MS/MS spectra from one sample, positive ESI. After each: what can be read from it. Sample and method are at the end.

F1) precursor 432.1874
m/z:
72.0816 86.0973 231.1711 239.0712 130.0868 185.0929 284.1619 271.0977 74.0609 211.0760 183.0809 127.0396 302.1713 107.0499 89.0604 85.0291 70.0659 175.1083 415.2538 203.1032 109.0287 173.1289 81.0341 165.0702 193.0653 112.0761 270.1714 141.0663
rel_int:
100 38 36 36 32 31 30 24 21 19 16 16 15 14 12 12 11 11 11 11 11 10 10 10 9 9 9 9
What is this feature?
The ion is C19H30NO10+. This scan alone may not settle the call. Observed at 427 s.

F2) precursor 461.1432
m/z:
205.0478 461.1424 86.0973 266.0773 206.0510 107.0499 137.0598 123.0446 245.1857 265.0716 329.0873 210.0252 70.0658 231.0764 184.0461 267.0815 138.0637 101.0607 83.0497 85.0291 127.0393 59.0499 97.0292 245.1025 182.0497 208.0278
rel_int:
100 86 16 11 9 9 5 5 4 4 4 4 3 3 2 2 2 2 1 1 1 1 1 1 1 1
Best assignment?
By mass alone: 123.0446 C7H7O2+, 107.0499 C7H7O+, 86.0973 C5H12N+. Possible markers: 86.0973 (leucine or isoleucine immonium). Observed at 426 s.

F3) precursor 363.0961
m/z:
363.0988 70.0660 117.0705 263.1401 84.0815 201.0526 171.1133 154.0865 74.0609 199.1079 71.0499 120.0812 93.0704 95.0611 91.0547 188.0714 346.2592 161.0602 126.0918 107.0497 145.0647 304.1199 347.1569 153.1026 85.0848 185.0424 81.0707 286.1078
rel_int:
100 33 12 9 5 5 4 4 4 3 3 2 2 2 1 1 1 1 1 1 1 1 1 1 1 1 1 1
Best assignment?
By mass alone: 171.1133 C8H15N2O2+, 120.0812 C8H10N+, 117.0705 C9H9+, 93.0704 C7H9+, 84.0815 C5H10N+, 74.0609 C3H8NO+, 71.0499 C4H7O+, 70.0660 C4H8N+. Possible markers: 70.0660 (proline immonium). Observed at 425 s.

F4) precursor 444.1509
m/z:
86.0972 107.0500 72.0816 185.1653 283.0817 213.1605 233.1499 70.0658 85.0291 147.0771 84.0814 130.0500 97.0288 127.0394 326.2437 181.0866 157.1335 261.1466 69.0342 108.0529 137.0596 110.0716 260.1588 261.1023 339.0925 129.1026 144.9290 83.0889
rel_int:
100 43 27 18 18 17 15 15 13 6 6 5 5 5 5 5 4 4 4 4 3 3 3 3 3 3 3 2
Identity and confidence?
By mass alone: 147.0771 C5H11N2O3+, 107.0500 C7H7O+, 86.0972 C5H12N+, 85.0291 C4H5O2+, 84.0814 C5H10N+, 72.0816 C4H10N+, 70.0658 C4H8N+. Possible markers: 86.0972 (leucine or isoleucine immonium). Observed at 427 s.

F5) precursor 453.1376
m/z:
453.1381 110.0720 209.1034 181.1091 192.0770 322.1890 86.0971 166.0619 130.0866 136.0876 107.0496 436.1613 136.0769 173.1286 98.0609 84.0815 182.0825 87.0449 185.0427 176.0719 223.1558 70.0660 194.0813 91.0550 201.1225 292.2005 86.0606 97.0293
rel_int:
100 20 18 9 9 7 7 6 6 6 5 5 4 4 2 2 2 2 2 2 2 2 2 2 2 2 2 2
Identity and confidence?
By mass alone: 136.0876 C7H10N3+, 136.0769 C8H10NO+, 130.0866 C6H12NO2+, 110.0720 C5H8N3+, 107.0496 C7H7O+, 98.0609 C5H8NO+, 86.0971 C5H12N+, 84.0815 C5H10N+. Possible markers: 136.0769 (tyrosine immonium), 110.0720 (histidine immonium), 86.0971 (leucine or isoleucine immonium). Ranked ion formulas (unconfirmed): C17H21N6O9+ 0.37. Observed at 426 s.

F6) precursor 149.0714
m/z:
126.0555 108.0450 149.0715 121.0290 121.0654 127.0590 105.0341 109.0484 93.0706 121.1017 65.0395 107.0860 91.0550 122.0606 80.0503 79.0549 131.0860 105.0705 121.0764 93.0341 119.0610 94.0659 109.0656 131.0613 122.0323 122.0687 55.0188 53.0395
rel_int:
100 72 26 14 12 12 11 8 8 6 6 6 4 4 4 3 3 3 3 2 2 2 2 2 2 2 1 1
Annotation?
Best ion formula, uncertain: C8H9N2O+. Observed at 425 s.

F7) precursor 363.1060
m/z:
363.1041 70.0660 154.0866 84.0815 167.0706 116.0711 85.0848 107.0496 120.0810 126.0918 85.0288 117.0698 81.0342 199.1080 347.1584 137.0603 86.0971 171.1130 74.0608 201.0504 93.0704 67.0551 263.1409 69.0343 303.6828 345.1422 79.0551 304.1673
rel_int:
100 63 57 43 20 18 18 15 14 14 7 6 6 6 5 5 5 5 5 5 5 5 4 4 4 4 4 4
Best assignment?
By mass alone: 154.0866 C8H12NO2+, 126.0918 C7H12NO+, 120.0810 C8H10N+, 116.0711 C5H10NO2+, 107.0496 C7H7O+, 85.0288 C4H5O2+, 84.0815 C5H10N+, 81.0342 C5H5O+. Possible markers: 120.0810 (phenylalanine immonium), 84.0815 (lysine or pipecolate immonium). Observed at 430 s.

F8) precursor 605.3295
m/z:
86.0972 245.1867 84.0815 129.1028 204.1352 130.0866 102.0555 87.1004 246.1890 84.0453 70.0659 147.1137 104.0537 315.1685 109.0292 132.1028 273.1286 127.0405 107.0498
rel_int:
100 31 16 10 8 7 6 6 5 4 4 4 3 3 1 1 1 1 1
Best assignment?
By mass alone: 130.0866 C6H12NO2+, 129.1028 C6H13N2O+, 102.0555 C4H8NO2+, 86.0972 C5H12N+, 84.0815 C5H10N+. Possible markers: 86.0972 (leucine or isoleucine immonium), 84.0815 (lysine or pipecolate immonium). Ranked ion formulas (unconfirmed): C28H49N2O12+ 0.55. Observed at 428 s.

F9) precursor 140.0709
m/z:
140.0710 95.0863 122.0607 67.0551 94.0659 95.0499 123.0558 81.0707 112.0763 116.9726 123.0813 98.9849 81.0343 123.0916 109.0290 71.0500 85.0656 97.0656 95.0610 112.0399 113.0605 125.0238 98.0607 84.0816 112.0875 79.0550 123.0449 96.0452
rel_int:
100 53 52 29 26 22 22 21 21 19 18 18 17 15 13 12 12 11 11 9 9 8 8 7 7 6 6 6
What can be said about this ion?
Neutral losses: H2O to 122.0607, CO to 112.0763, CH3NO to 95.0499, CH2O2 to 94.0659. The ion is C7H10NO2+. Observed at 430 s.

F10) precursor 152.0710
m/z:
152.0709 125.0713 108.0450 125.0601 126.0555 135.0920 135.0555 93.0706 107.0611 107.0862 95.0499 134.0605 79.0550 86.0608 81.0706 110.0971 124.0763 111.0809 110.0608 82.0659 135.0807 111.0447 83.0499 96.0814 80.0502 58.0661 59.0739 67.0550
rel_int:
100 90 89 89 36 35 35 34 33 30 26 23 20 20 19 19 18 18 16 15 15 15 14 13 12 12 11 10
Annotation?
Neutral losses: H2O to 134.0605, HCN to 125.0601, CO to 124.0763, C2H2O to 110.0608. The ion is C8H10NO2+. Observed at 426 s.

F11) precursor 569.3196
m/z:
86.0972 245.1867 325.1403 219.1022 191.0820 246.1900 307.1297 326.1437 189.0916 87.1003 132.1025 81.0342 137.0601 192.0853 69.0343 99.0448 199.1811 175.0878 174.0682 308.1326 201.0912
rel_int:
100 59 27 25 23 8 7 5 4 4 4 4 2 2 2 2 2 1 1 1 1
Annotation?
By mass alone: 86.0972 C5H12N+. Possible markers: 86.0972 (leucine or isoleucine immonium). Ranked ion formulas (unconfirmed): C27H45N4O9+ 0.21. Observed at 425 s.

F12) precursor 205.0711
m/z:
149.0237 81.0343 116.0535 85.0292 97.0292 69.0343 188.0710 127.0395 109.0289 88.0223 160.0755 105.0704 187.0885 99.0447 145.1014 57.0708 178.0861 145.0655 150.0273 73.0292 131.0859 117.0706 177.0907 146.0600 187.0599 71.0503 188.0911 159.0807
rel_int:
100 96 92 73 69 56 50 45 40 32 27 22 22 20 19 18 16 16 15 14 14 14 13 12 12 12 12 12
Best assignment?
Neutral losses: C5H8O4 to 73.0292. The ion is C8H13O6+. Possibly formed in the source. Observed at 428 s.

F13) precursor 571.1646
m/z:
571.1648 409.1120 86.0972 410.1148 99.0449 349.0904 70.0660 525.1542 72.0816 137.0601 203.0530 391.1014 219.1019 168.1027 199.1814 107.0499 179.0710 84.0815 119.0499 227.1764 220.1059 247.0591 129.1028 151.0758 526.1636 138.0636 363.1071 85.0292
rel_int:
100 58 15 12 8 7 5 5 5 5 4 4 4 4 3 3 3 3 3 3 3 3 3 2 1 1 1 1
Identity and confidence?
Neutral losses: C6H10O5 to 409.1120. By mass alone: 107.0499 C7H7O+, 99.0449 C5H7O2+, 86.0972 C5H12N+, 84.0815 C5H10N+, 72.0816 C4H10N+. Possible markers: 86.0972 (leucine or isoleucine immonium). Observed at 428 s.

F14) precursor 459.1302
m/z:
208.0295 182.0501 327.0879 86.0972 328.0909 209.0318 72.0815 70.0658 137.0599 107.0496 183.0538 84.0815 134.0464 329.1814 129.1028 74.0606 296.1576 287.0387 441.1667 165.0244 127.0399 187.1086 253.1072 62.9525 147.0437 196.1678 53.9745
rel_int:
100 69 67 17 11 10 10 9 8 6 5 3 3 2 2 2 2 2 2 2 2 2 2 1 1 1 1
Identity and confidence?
Neutral losses: C5H8O4 to 327.0879. [M+H]+ of C16H22N6O8S, probably CSc1nc(NC(=O)NC(C(=O)O)C(C)O)c2ncn(C3OC(CO)C(O)C3O)c2n1. Observed at 429 s.
Ranked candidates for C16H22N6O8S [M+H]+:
CSc1nc(NC(=O)NC(C(=O)O)C(C)O)c2ncn(C3OC(CO)C(O)C3O)c2n1, p=72%
something else, p=28%

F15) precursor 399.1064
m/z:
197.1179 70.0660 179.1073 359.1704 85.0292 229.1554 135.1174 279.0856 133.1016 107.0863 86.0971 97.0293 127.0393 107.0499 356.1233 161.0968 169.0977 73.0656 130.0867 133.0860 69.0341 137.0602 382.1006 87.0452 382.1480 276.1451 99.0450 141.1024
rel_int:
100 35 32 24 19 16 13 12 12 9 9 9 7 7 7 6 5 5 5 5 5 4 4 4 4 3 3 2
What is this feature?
By mass alone: 135.1174 C10H15+, 133.1016 C10H13+, 127.0393 C6H7O3+, 107.0863 C8H11+, 97.0293 C5H5O2+, 86.0971 C5H12N+, 85.0292 C4H5O2+, 70.0660 C4H8N+. Possible markers: 70.0660 (proline immonium). Observed at 428 s.

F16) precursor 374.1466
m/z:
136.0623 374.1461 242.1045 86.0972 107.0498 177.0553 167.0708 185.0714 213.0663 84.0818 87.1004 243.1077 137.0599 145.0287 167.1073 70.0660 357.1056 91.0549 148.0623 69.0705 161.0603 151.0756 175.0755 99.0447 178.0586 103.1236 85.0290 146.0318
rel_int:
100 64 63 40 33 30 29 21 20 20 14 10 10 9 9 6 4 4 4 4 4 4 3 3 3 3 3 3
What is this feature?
Neutral losses: C5H8O4 to 242.1045. [M+H]+ of C17H19N5O5; probably OCC1OC(n2cnc3c(NCc4cccc(O)c4)ncnc32)C(O)C1O or a near isomer. Observed at 427 s.

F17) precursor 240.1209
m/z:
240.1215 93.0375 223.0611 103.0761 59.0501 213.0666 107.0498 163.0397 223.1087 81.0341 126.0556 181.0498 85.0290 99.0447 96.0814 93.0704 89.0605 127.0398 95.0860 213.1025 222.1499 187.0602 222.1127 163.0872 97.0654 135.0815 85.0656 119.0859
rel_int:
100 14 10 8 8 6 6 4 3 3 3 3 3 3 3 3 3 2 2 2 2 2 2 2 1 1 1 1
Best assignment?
By mass alone: 103.0761 C5H11O2+, 99.0447 C5H7O2+, 97.0654 C6H9O+, 96.0814 C6H10N+, 95.0860 C7H11+, 89.0605 C4H9O2+, 85.0656 C5H9O+, 85.0290 C4H5O2+. Possible markers: 89.0605 (polyethylene glycol unit). Observed at 424 s.

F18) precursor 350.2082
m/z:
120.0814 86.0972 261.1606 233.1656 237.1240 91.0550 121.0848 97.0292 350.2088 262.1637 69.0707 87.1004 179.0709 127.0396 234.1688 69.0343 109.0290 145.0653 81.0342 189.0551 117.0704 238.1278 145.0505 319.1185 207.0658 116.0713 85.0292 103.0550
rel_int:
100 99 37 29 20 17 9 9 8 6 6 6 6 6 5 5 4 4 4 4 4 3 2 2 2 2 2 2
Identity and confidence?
Tentatively Ile-Phe-Ala, CCC(C)C(N)C(=O)NC(Cc1ccccc1)C(=O)NC(C)C(=O)O or a related isomer (C18H27N3O4, [M+H]+). Observed at 428 s.
Ranked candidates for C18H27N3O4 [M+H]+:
Ile-Phe-Ala, CCC(C)C(N)C(=O)NC(Cc1ccccc1)C(=O)NC(C)C(=O)O, p=29%
something else, p=71%

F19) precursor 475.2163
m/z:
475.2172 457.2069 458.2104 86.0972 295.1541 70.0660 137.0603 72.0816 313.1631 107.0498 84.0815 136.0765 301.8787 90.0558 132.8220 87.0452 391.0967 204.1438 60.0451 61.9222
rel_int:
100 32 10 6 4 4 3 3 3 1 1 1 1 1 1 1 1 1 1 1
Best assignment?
Neutral losses: H2O to 457.2069, C6H12O6 to 295.1541. By mass alone: 137.0603 C8H9O2+, 86.0972 C5H12N+, 72.0816 C4H10N+, 70.0660 C4H8N+. Possible markers: 86.0972 (leucine or isoleucine immonium). Observed at 429 s.

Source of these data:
Sample origin: Cyrtopodium glutiniferum
Acquired on: Q Exactive Plus
Study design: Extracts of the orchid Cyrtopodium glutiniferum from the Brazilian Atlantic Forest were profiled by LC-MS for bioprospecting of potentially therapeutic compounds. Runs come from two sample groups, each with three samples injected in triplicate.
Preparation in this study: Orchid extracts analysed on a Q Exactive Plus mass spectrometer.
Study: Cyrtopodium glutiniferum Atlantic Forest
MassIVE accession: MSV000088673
